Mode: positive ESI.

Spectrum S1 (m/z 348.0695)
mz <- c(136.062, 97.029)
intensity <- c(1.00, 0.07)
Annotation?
[M+H]+ of C10H14N5O7P, probably adenosine 5'-monophosphate, Nc1ncnc2c1ncn2C1OC(COP(=O)(O)O)C(O)C1O. Likely class: Purine nucleotides. tR 8.7 min. Energy setting: 35.
Annotated peaks: 136.062: C5H6N5+ protonated adenine | 97.029: C5H5O2+
Ranked candidates for C10H14N5O7P [M+H]+: 0.78 adenosine 5'-monophosphate, Nc1ncnc2c1ncn2C1OC(COP(=O)(O)O)C(O)C1O | 0.04 2'-Adenylic acid, Nc1ncnc2c1ncn2C1OC(CO)C(O)C1OP(=O)(O)O | 0.18 not listed

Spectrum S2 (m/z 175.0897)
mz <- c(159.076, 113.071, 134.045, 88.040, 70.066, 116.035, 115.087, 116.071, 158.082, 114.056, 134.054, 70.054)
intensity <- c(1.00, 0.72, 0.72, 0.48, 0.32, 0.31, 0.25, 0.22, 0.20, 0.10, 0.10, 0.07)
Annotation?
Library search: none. No confident formula. Small ions: 115.087 C5H11N2O+, 113.071 C5H9N2O+, 70.066 C4H8N+. Often a marker: 70.066 (proline immonium); isomers are possible. tR 9.0 min. Energy setting: 35.

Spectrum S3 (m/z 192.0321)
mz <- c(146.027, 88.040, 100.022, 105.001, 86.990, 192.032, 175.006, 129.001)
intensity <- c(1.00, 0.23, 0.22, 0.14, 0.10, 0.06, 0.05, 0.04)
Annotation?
[M+H]+ of C6H9NO4S; best candidate, uncertain: 2-methyl-1,3-thiazolidine-2,4-dicarboxylic acid, CC1(C(=O)O)NC(C(=O)O)CS1. Likely class: Carboxylic acids and derivatives. tR 8.5 min. Energy setting: 35.
Annotated peaks: 192.032: precursor | 175.006: C6H7O4S+ (NH3 lost) | 146.027: C5H8NO2S+ (CH2O2 lost) | 129.001: C5H5O2S+ (CH5NO2 lost) | 105.001: C3H5O2S+ (C3H5NO2 lost) | 100.022: C4H6NS+ (C2H4O4 lost) | 88.040: C3H6NO2+ (C3H4O2S lost) | 86.990: C3H3OS+ (C3H7NO3 lost)
Ranked candidates for C6H9NO4S [M+H]+: 0.50 2-methyl-1,3-thiazolidine-2,4-dicarboxylic acid, CC1(C(=O)O)NC(C(=O)O)CS1 | 0.08 2-(carboxymethyl)-1,3-thiazolidine-4-carboxylic acid, O=C(O)CC1NC(C(=O)O)CS1 | 0.05 2-methyl-1,3-thiazolidine-2,5-dicarboxylic acid, CC1(C(=O)O)NCC(C(=O)O)S1 | 0.04 thiomorpholine-3,5-dicarboxylic acid, O=C(O)C1CSCC(C(=O)O)N1 | 0.33 not listed

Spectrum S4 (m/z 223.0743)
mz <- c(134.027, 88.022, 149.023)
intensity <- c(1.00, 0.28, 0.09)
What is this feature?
[M+H]+ of C7H14N2O4S, probably Cystathionine, NC(CCSCC(N)C(=O)O)C(=O)O. Likely class: Carboxylic acids and derivatives. tR 9.2 min. Energy setting: 35.
Annotated peaks: 134.027: C4H8NO2S+ (C3H7NO2 lost) | 88.022: C3H6NS+ (C4H9NO4 lost)
Ranked candidates for C7H14N2O4S [M+H]+: 0.87 Cystathionine, NC(CCSCC(N)C(=O)O)C(=O)O | 0.13 not listed

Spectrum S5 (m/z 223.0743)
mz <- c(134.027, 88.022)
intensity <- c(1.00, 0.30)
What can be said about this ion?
[M+H]+ of C7H14N2O4S, probably Cystathionine, NC(CCSCC(N)C(=O)O)C(=O)O. Likely class: Carboxylic acids and derivatives. tR 8.9 min. Energy setting: 35.
Annotated peaks: 134.027: C4H8NO2S+ (C3H7NO2 lost) | 88.022: C3H6NS+ (C4H9NO4 lost)
Ranked candidates for C7H14N2O4S [M+H]+: 0.88 Cystathionine, NC(CCSCC(N)C(=O)O)C(=O)O | 0.12 not listed

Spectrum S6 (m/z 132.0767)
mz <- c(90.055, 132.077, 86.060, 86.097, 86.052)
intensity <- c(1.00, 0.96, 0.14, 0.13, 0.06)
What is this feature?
[M+H]+ of C4H9N3O2; best candidate, uncertain: Creatine, CN(CC(=O)O)C(=N)N. Likely class: Carboxylic acids and derivatives. tR 9.0 min. Energy setting: 35.
Annotated peaks: 132.077: precursor | 90.055: C3H8NO2+ (CH2N2 lost)
Ranked candidates for C4H9N3O2 [M+H]+: 0.68 Creatine, CN(CC(=O)O)C(=N)N | 0.32 not listed

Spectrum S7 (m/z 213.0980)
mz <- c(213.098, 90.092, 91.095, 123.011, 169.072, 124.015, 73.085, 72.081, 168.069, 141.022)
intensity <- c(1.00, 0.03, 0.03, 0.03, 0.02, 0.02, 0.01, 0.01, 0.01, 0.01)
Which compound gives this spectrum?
Composition C7H18NO4S+; not identified further. Likely class: Organic sulfonic acids and derivatives. The selected precursor is its M+1 isotope peak. tR 8.5 min. Energy setting: 35.

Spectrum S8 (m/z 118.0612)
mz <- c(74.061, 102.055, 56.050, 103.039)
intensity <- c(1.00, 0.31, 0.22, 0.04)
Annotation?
Likely formula C3H7N3O2 ([M+H]+, ion C3H8N3O2+). tR 8.4 min. Energy setting: 35.

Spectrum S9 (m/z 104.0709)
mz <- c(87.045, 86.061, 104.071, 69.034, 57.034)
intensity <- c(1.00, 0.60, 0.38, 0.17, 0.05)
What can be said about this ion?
[M+H]+ of C4H9NO2, probably gamma-Aminobutyric acid, NCCCC(=O)O. tR 8.7 min. Energy setting: 35.
Annotated peaks: 104.071: precursor | 87.045: C4H7O2+ (NH3 lost) | 86.061: C4H8NO+ (H2O lost) | 69.034: C4H5O+ (H2O + NH3 lost) | 57.034: C3H5O+ (CH5NO lost)
Ranked candidates for C4H9NO2 [M+H]+: 0.75 gamma-Aminobutyric acid, NCCCC(=O)O | 0.25 not listed

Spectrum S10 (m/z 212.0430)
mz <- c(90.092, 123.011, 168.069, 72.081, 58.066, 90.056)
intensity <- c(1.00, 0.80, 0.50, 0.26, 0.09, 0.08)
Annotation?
Best ion formula, uncertain: C4H11N3O5P+. The spectrum may be mixed. tR 8.6 min. Energy setting: 35.

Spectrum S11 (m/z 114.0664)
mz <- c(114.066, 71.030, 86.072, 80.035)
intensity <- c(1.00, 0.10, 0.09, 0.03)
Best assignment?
Likely formula C4H7N3O ([M+H]+, ion C4H8N3O+). tR 8.8 min. Energy setting: 35.

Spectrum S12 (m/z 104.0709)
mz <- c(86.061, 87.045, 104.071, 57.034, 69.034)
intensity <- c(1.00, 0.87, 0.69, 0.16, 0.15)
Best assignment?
[M+H]+ of C4H9NO2, probably gamma-Aminobutyric acid, NCCCC(=O)O. tR 9.1 min. Energy setting: 35.
Annotated peaks: 104.071: precursor | 87.045: C4H7O2+ (NH3 lost) | 86.061: C4H8NO+ (H2O lost) | 69.034: C4H5O+ (H2O + NH3 lost) | 57.034: C3H5O+ (CH5NO lost)
Ranked candidates for C4H9NO2 [M+H]+: 0.73 gamma-Aminobutyric acid, NCCCC(=O)O | 0.27 not listed

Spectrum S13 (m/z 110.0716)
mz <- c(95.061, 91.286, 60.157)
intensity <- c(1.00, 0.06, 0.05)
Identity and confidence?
Best ion formula, uncertain: C5H8N3+. This scan alone may not settle the call. tR 9.3 min. Energy setting: 35.

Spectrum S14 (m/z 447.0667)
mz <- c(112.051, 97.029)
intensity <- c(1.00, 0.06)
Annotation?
Likely Cdp-ethanolamine, NCCOP(=O)(O)OP(=O)(O)OCC1OC(n2ccc(N)nc2=O)C(O)C1O or a close isomer (C11H20N4O11P2, [M+H]+). Likely class: Pyrimidine nucleotides. tR 9.2 min. Energy setting: 35.
Annotated peaks: 112.051: C4H6N3O+ | 97.029: C5H5O2+
Ranked candidates for C11H20N4O11P2 [M+H]+: 0.50 Cdp-ethanolamine, NCCOP(=O)(O)OP(=O)(O)OCC1OC(n2ccc(N)nc2=O)C(O)C1O | 0.04 NCCOP(=O)(OCC1OC(n2ccc(N)nc2=O)C(O)C1O)OP(=O)(O)O | 0.46 not listed

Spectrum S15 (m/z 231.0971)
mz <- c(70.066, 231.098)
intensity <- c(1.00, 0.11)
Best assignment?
Tentatively H-Pro-Asp-OH, O=C(O)CC(NC(=O)C1CCCN1)C(=O)O or a related isomer (C9H14N2O5, [M+H]+). tR 8.6 min. Energy setting: 35.
Annotated peaks: 231.098: precursor | 70.066: C4H8N+ (C5H7NO5 lost)
Ranked candidates for C9H14N2O5 [M+H]+: 0.53 H-Pro-Asp-OH, O=C(O)CC(NC(=O)C1CCCN1)C(=O)O | 0.47 not listed

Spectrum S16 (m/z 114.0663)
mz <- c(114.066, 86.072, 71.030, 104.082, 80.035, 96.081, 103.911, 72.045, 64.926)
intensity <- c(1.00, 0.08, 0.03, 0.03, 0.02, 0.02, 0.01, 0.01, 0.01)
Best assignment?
Composition C4H8N3O+; not identified further. This scan alone may not settle the call. tR 8.4 min. Energy setting: 35.

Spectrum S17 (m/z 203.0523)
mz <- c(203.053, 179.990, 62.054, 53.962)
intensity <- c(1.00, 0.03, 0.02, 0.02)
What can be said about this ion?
Best ion formula, uncertain: C6H12NaO6+. This ion alone may not settle the call. tR 9.0 min. Energy setting: 35.

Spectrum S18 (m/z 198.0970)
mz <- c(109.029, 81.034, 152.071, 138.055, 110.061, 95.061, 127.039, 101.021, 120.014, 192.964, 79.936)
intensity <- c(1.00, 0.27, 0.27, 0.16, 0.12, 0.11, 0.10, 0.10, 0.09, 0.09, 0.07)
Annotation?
Likely myo-Inositol, OC1C(O)C(O)C(O)C(O)C1O or a close isomer (C6H12O6, [M+NH4]+). tR 9.1 min. Energy setting: 35.
Annotated peaks: 127.039: C6H7O3+ (H9NO3 lost) | 109.029: C6H5O2+ (H11NO4 lost) | 81.034: C5H5O+ (CH11NO5 lost)
Ranked candidates for C6H12O6 [M+NH4]+: 0.85 myo-Inositol, OC1C(O)C(O)C(O)C(O)C1O | 0.15 not listed

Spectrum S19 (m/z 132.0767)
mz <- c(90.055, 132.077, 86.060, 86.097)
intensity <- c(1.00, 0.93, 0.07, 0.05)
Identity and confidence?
[M+H]+ of C4H9N3O2; best candidate, uncertain: Creatine, CN(CC(=O)O)C(=N)N. Likely class: Carboxylic acids and derivatives. tR 8.6 min. Energy setting: 35.
Annotated peaks: 132.077: precursor | 90.055: C3H8NO2+ (CH2N2 lost)
Ranked candidates for C4H9N3O2 [M+H]+: 0.68 Creatine, CN(CC(=O)O)C(=N)N | 0.32 not listed

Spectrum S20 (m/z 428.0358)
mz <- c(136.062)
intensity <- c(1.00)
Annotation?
[M+H]+ of C10H15N5O10P2; best candidate, uncertain: Adenosine 5'-diphosphate, Nc1ncnc2c1ncn2C1OC(COP(=O)(O)OP(=O)(O)O)C(O)C1O. Likely class: Purine nucleotides. tR 8.5 min. Energy setting: 35.
Annotated peaks: 136.062: C5H6N5+
Ranked candidates for C10H15N5O10P2 [M+H]+: 0.69 Adenosine 5'-diphosphate, Nc1ncnc2c1ncn2C1OC(COP(=O)(O)OP(=O)(O)O)C(O)C1O | 0.05 Adenosine 3',5'-diphosphate, Nc1ncnc2c1ncn2C1OC(COP(=O)(O)O)C(OP(=O)(O)O)C1O | 0.26 not listed

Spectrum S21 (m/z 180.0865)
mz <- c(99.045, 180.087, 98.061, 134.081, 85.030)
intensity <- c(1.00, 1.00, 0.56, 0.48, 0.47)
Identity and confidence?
Composition C6H14NO5+; not identified further. The spectrum may be mixed. tR 8.7 min. Energy setting: 35.
Annotated peaks: 180.087: precursor | 134.081: C5H12NO3+ (CH2O2 lost) | 99.045: C5H7O2+ (CH7NO3 lost) | 98.061: C5H8NO+ (CH6O4 lost)
Ranked candidates: 0.27 Meglutol, CC(O)(CC(=O)O)CC(=O)O as [M+NH4]+ | 0.05 4-amino-6-methyloxane-2,3,4,5-tetrol, CC1OC(O)C(O)C(N)(O)C1O as [M+H]+ | 0.03 4-amino-5-[(1R)-1,2-dihydroxyethyl]oxolane-2,3-diol, NC1C(O)C(O)OC1C(O)CO as [M+H]+ | 0.65 not listed

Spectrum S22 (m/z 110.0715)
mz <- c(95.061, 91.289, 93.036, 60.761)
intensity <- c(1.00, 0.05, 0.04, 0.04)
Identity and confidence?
Best ion formula, uncertain: C5H8N3+. This scan alone may not settle the call. tR 8.8 min. Energy setting: 35.

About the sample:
Species: Mus musculus
MS platform: Thermo Q Exactive Orbitrap
Preparation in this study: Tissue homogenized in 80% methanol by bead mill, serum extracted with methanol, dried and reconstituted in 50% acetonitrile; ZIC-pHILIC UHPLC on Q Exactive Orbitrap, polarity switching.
Genotype: Akita diabetic dam
Time: embryonic day 18
Health: diabetic pregnancy (hyperglycemic)
Treatment: 13C-glucose infusion of dam for 3 hours
Material: fetal brain
Project: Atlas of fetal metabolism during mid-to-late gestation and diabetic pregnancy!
